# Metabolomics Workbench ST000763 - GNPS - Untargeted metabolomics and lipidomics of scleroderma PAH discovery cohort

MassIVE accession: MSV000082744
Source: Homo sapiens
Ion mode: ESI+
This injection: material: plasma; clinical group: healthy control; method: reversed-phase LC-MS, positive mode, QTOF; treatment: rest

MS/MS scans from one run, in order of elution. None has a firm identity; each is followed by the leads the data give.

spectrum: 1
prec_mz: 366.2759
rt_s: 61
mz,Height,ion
83.0869,115,
88.1126,49,C5H14N+
98.9846,273,H4O4P+
100.1128,999,C6H14N+
155.0469,115,C4H12O4P+
211.1086,133,C8H20O4P+
267.1722,298,C12H28O4P+
366.2761,906,precursor
Best ion formula, uncertain: C18H41NO4P+. Likely class: Organic phosphoric acids and derivatives. Confidence 0.69.

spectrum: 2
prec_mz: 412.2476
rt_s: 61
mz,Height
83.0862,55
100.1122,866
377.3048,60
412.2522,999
Tentative formulas, best first: C25H34NO4+ (score 0.68, explains 49%). Top candidate: [M+H]+ of C25H33NO4. Under C25H34NO4+: assigned ions: 100.1122 C6H14N+, 83.0862 C6H11+. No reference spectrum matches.

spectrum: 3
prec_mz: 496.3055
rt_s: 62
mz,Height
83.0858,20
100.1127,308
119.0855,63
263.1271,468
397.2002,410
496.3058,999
Low-mass fragments fit 119.0855 C9H11+, 100.1127 C6H14N+. Tentative formulas, best first: C30H42NO5+ (score 0.50, explains 88%). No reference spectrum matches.

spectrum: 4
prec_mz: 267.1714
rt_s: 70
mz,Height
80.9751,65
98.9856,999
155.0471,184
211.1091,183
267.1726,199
The ion is C12H28O4P+. Possibly formed in the source.

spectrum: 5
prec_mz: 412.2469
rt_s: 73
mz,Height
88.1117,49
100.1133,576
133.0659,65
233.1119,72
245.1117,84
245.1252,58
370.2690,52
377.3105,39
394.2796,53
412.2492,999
Low-mass fragments fit 88.1117 C5H14N+. Formula: undetermined. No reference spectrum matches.

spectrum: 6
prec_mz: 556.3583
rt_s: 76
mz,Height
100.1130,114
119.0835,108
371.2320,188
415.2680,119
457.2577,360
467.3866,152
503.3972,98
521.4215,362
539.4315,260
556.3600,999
Low-mass fragments fit 100.1130 C6H14N+. Formula: undetermined. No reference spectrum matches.

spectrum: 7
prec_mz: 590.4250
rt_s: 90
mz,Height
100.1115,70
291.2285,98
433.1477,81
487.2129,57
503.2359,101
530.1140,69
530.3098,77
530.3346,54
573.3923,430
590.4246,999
Best ion formula, uncertain: C31H60NO9+. A better scan would help confirm this.

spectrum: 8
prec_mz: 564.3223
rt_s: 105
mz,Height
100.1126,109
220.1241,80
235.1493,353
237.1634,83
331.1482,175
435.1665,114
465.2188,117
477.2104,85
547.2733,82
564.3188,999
Low-mass fragments fit 100.1126 C6H14N+. Formula: undetermined. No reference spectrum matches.

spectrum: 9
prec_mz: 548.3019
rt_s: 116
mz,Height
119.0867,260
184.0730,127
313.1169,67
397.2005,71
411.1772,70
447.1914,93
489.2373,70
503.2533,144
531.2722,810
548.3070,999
Formula: undetermined. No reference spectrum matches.

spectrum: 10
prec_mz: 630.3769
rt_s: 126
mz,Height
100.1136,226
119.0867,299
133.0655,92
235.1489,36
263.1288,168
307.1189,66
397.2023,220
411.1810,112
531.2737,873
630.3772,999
Low-mass fragments fit 119.0867 C9H11+. Tentative formulas, best first: C39H52NO6+ (score 0.18, explains 82%); C32H57NO9P+ (score 0.11, explains 82%). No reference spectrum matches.

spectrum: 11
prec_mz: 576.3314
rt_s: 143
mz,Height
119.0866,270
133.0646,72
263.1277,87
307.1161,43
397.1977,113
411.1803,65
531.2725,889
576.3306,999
Low-mass fragments fit 119.0866 C9H11+. Tentative formulas, best first: C30H51NNaO6S+ (score 0.08, explains 94%); C28H51NO9P+ (score 0.08, explains 91%). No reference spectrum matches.

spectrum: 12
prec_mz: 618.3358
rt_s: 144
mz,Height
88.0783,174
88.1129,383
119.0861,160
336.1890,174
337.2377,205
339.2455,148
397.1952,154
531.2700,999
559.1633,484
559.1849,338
Low-mass fragments fit 119.0861 C9H11+, 88.1129 C5H14N+. Formula: undetermined. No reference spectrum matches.

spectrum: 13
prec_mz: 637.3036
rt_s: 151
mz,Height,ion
337.0234,67,C11H15O8P2+
393.0849,70,C15H23O8P2+
469.1167,46,C21H27O8P2+
525.1784,223,C25H35O8P2+
581.2406,701,C29H43O8P2+
637.3018,999,precursor
Best ion formula, uncertain: C33H51O8P2+. This ion alone may not settle the call. Confidence 0.76.

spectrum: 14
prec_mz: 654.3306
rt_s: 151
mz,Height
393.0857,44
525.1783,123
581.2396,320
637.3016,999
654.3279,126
Best ion formula, uncertain: C33H54NO8P2+.

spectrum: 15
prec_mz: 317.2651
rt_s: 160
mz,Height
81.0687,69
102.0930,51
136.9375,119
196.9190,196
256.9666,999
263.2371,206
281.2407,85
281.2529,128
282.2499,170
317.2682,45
C18H37O4+; most likely C18H36O4 as [M+H]+. No structure assigned. Some main peaks are unassigned, so the spectrum may be mixed.

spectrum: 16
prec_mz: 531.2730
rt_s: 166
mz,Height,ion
119.0860,566,C9H11+
133.0654,113,C9H9O+
235.1475,23,C18H19+
263.1277,94,C15H19O4+
307.1174,47,C16H19O6+
397.2023,102,C24H29O5+
411.1809,75,C24H27O6+
531.2739,999,precursor
Best ion formula, uncertain: C33H39O6+. This ion alone may not settle the call. Confidence 0.50.

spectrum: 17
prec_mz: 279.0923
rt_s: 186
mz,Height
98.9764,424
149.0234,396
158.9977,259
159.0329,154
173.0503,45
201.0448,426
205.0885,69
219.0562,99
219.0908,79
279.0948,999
The ion is C18H16OP+.

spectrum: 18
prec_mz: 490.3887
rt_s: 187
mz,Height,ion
83.0863,29,C6H11+
100.1131,581,C6H14N+
310.2440,26,
370.2633,32,
389.2445,31,
414.3484,32,
430.2580,52,
430.3341,26,C27H44NO3+
490.3870,999,precursor
Best ion formula, uncertain: C30H52NO4+. Likely class: Steroids and steroid derivatives. Confidence 0.77.
Candidates for C30H51NO4 [M+H]+, with the chance of each: 6% CC(CCC(=O)OC(C)(C)C(C)(C)N)C1CCC2C3C(=O)CC4CC(O)CCC4(C)C3CCC12C (in silico) | 4% CC(CCC(=O)NC1CCCCC1)C1CCC2C3C(O)CC4CC(O)CCC4(C)C3CC(O)C12C | 3% CC(CCC(=O)NC1CCCCC1)C1CCC2C3C(O)C(O)C4CC(O)CCC4(C)C3CCC12C (in silico) | 87% not listed

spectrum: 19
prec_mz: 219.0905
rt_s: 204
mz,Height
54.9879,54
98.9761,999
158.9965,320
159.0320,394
Reads as metal adduct ion. Confidence 0.71.

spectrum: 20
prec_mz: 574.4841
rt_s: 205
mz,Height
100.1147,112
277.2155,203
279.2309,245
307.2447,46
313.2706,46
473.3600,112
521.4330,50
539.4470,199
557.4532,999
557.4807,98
The ion is C36H64NO4+.

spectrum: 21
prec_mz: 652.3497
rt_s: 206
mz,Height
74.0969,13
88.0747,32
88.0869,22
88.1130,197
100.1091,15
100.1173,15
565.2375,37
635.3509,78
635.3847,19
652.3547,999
Low-mass fragments fit 88.1130 C5H14N+, 88.0869 C3H10N3+, 74.0969 C4H12N+. Formula: undetermined. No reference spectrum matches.

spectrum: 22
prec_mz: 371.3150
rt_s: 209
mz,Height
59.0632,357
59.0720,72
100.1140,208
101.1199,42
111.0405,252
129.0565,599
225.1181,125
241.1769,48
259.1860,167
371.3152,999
The ion is C22H43O4+. A better scan would help confirm this.

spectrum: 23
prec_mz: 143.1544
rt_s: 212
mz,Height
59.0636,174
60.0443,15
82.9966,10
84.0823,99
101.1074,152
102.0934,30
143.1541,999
C8H19N2+; most likely C8H18N2 as [M+H]+. No structure assigned.

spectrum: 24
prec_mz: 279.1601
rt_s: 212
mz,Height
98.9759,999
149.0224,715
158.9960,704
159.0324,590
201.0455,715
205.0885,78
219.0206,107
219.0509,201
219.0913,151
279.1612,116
Best ion formula, uncertain: C16H23O4+. Possibly formed in the source. Some main peaks are unassigned, so the spectrum may be mixed.

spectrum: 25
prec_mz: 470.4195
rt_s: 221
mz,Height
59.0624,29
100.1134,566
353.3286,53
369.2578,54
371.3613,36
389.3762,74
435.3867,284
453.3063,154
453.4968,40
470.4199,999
The ion is C28H56NO4+. A better scan would help confirm this.

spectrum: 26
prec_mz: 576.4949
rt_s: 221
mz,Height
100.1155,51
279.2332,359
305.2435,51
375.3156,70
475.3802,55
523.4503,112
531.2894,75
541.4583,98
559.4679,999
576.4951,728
Best ion formula, uncertain: C36H66NO4+. A better scan would help confirm this.

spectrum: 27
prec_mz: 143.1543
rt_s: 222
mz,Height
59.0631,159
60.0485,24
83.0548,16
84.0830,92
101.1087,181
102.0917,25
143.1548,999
Best ion formula, uncertain: C8H19N2+. This ion alone may not settle the call.

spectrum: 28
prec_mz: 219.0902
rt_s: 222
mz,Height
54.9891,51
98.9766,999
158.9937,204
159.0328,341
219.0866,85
Reads as metal adduct ion. Confidence 0.71.

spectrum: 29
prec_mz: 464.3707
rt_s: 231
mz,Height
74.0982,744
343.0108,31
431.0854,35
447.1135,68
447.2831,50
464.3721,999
Best ion formula, uncertain: C28H50NO4+. A better scan would help confirm this.

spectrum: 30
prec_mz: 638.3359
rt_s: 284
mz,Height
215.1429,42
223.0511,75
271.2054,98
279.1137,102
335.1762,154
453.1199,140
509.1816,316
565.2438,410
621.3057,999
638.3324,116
Best ion formula, uncertain: C33H54NO7P2+. This ion alone may not settle the call.
